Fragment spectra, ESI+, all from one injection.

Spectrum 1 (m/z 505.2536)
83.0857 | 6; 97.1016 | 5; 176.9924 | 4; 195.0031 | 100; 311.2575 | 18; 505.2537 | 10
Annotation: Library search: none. No confident formula. By mass alone: 83.0857 C6H11+. Retention time: 10.5 min.

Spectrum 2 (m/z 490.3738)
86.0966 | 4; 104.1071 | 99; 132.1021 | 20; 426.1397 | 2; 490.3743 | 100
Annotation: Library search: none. No confident formula. By mass alone: 132.1021 C6H14NO2+, 104.1071 C5H14NO+. Retention time: 10.5 min.

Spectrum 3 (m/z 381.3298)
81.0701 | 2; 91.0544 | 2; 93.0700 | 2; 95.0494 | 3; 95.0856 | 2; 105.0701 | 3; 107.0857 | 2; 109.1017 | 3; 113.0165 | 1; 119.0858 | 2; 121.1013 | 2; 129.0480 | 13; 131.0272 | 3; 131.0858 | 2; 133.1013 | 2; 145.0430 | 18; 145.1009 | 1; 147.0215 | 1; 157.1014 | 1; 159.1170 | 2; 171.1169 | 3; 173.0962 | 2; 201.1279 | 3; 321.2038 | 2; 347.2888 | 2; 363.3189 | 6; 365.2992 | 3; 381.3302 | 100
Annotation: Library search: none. No confident formula. By mass alone: 171.1169 C13H15+, 159.1170 C12H15+, 131.0858 C10H11+, 121.1013 C9H13+, 119.0858 C9H11+, 109.1017 C8H13+, 107.0857 C8H11+, 105.0701 C8H9+, 95.0856 C7H11+, 95.0494 C6H7O+, 93.0700 C7H9+, 91.0544 C7H7+, 81.0701 C6H9+. Retention time: 10.5 min.

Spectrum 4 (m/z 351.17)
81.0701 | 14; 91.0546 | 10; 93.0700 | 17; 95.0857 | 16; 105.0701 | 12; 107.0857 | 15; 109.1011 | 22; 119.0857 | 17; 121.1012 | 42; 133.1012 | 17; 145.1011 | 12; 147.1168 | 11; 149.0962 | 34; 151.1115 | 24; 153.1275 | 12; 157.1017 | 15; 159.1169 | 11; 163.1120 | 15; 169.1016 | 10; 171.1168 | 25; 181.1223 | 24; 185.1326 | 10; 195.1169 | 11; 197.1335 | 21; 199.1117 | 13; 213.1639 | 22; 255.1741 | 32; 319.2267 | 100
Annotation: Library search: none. No confident formula. By mass alone: 171.1168 C13H15+, 169.1016 C13H13+, 163.1120 C11H15O+, 159.1169 C12H15+, 153.1275 C10H17O+, 151.1115 C10H15O+, 149.0962 C10H13O+, 147.1168 C11H15+, 121.1012 C9H13+, 119.0857 C9H11+, 109.1011 C8H13+, 107.0857 C8H11+, 105.0701 C8H9+, 95.0857 C7H11+, 93.0700 C7H9+, 91.0546 C7H7+, 81.0701 C6H9+. Retention time: 10.6 min.

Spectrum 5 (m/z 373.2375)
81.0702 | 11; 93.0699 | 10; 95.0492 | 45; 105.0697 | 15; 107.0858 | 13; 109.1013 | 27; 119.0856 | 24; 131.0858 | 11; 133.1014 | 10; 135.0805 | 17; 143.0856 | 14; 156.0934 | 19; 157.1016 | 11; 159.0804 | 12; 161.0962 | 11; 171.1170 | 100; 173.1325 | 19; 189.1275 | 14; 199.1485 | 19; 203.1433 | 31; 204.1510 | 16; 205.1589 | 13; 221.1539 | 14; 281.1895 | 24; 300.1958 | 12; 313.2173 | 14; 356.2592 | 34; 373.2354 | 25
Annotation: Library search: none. No confident formula. By mass alone: 173.1325 C13H17+, 171.1170 C13H15+, 143.0856 C11H11+, 135.0805 C9H11O+, 131.0858 C10H11+, 119.0856 C9H11+, 109.1013 C8H13+, 107.0858 C8H11+, 105.0697 C8H9+, 95.0492 C6H7O+, 93.0699 C7H9+, 81.0702 C6H9+. Retention time: 10.6 min.

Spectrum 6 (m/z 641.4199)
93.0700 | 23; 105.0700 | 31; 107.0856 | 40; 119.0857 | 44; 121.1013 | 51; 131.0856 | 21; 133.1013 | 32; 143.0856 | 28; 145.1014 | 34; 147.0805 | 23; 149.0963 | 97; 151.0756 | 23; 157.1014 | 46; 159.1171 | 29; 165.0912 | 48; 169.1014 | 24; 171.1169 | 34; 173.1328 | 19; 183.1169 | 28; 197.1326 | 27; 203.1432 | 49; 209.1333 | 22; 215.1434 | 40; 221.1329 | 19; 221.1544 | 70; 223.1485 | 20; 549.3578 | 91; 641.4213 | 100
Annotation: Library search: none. No confident formula. By mass alone: 173.1328 C13H17+, 171.1169 C13H15+, 169.1014 C13H13+, 159.1171 C12H15+, 151.0756 C9H11O2+, 149.0963 C10H13O+, 143.0856 C11H11+, 131.0856 C10H11+, 121.1013 C9H13+, 119.0857 C9H11+, 107.0856 C8H11+, 105.0700 C8H9+, 93.0700 C7H9+. Retention time: 10.6 min.

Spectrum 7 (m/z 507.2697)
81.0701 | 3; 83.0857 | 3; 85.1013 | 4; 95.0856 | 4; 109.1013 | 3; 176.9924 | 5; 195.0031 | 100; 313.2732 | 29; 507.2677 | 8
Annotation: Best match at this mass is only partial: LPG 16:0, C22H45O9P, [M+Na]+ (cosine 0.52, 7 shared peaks). No confident formula. Retention time: 10.7 min.

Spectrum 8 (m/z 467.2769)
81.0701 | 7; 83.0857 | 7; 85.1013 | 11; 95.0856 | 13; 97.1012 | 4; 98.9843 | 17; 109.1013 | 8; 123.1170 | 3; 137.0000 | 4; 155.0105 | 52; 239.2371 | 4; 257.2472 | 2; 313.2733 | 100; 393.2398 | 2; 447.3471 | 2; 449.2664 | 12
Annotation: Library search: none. No confident formula. By mass alone: 109.1013 C8H13+, 95.0856 C7H11+, 85.1013 C6H13+, 83.0857 C6H11+, 81.0701 C6H9+. Retention time: 10.7 min.

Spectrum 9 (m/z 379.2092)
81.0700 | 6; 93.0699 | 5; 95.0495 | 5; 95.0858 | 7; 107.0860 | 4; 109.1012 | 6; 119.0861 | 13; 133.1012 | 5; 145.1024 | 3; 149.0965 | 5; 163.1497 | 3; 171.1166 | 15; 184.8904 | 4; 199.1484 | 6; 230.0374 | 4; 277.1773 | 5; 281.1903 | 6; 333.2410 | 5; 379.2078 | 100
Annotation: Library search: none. No confident formula. By mass alone: 171.1166 C13H15+, 149.0965 C10H13O+, 119.0861 C9H11+, 109.1012 C8H13+, 107.0860 C8H11+, 95.0858 C7H11+, 95.0495 C6H7O+, 93.0699 C7H9+, 81.0700 C6H9+. Retention time: 10.7 min.

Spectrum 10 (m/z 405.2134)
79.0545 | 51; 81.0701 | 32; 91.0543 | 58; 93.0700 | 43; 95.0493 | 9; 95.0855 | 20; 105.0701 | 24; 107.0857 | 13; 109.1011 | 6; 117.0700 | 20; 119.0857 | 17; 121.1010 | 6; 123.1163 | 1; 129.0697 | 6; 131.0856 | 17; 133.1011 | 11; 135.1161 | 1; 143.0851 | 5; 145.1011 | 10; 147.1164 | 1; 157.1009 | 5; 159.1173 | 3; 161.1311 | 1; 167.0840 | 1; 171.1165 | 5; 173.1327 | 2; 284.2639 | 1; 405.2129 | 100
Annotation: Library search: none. No confident formula. By mass alone: 171.1165 C13H15+, 131.0856 C10H11+, 129.0697 C10H9+, 121.1010 C9H13+, 119.0857 C9H11+, 117.0700 C9H9+, 109.1011 C8H13+, 107.0857 C8H11+, 105.0701 C8H9+, 95.0855 C7H11+, 95.0493 C6H7O+, 93.0700 C7H9+, 91.0543 C7H7+, 81.0701 C6H9+, 79.0545 C6H7+. Retention time: 10.8 min.

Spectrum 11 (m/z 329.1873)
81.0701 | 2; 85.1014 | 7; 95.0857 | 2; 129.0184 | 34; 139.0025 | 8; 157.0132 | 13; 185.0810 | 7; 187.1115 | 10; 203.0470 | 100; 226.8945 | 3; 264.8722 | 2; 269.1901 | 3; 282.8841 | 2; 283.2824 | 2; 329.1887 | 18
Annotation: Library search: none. No confident formula. By mass alone: 129.0184 C5H5O4+, 85.1014 C6H13+. Retention time: 10.8 min.

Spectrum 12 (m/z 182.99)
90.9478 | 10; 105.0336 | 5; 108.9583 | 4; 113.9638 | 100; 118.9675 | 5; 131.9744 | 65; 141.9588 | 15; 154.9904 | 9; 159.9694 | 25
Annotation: Reads as inorganic or metal-containing ion. Estimated probability 0.80. Retention time: 10.8 min.

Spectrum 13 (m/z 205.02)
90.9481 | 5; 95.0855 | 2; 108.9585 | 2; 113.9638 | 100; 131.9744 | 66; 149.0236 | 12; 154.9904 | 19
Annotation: Reads as inorganic or metal-containing ion. Estimated probability 0.80. Retention time: 10.8 min.

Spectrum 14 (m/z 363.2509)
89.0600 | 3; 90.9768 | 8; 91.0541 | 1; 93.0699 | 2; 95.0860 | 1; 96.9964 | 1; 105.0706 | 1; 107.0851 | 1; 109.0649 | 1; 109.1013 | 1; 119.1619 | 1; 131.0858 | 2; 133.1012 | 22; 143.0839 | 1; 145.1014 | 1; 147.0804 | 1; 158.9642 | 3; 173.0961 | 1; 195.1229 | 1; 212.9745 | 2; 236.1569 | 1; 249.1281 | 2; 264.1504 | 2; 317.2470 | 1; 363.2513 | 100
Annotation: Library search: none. No confident formula. By mass alone: 131.0858 C10H11+, 93.0699 C7H9+, 91.0541 C7H7+, 89.0600 C4H9O2+. Retention time: 10.8 min.

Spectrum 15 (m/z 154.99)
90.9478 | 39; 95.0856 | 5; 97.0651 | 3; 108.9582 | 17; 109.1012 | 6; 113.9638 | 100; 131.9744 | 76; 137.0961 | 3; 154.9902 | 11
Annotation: Reads as iron adduct ion (FeC4H7N2O+). Estimated probability 0.92. Retention time: 10.9 min.

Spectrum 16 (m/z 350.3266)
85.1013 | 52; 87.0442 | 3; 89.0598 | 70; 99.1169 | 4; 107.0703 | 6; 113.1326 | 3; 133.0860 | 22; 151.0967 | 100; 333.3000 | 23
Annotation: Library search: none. No confident formula. By mass alone: 151.0967 C6H15O4+, 107.0703 C4H11O3+, 89.0598 C4H9O2+, 85.1013 C6H13+. Retention time: 10.9 min.

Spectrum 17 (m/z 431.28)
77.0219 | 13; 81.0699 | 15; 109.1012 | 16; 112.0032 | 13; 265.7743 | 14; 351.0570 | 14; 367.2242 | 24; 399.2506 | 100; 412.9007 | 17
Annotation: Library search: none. No confident formula. By mass alone: 112.0032 C4H2NO3+, 109.1012 C8H13+, 81.0699 C6H9+. Retention time: 10.9 min.

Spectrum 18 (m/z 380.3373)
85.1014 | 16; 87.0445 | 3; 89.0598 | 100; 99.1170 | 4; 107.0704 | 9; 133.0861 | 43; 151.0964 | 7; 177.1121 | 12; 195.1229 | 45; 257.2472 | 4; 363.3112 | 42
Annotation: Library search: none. No confident formula. By mass alone: 107.0704 C4H11O3+, 89.0598 C4H9O2+, 85.1014 C6H13+. Retention time: 10.9 min.

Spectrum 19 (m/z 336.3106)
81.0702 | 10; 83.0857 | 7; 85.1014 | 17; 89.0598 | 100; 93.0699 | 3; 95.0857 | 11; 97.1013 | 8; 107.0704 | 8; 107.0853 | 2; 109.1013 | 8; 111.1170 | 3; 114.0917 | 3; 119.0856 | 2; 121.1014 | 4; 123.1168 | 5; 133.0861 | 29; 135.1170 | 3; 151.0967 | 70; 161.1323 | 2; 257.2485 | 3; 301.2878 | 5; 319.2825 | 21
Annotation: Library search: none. No confident formula. By mass alone: 151.0967 C6H15O4+, 109.1013 C8H13+, 107.0704 C4H11O3+, 97.1013 C7H13+, 95.0857 C7H11+, 89.0598 C4H9O2+, 85.1014 C6H13+, 83.0857 C6H11+, 81.0702 C6H9+. Retention time: 10.9 min.

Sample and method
Source given for the study: environmental samples
Acquired on: Q Exactive
Sample metadata: extract: PPL solid-phase extraction, methanol elution; method: C18 reverse phase, positive ESI, Q Exactive; material: seawater dissolved organic matter
Dataset: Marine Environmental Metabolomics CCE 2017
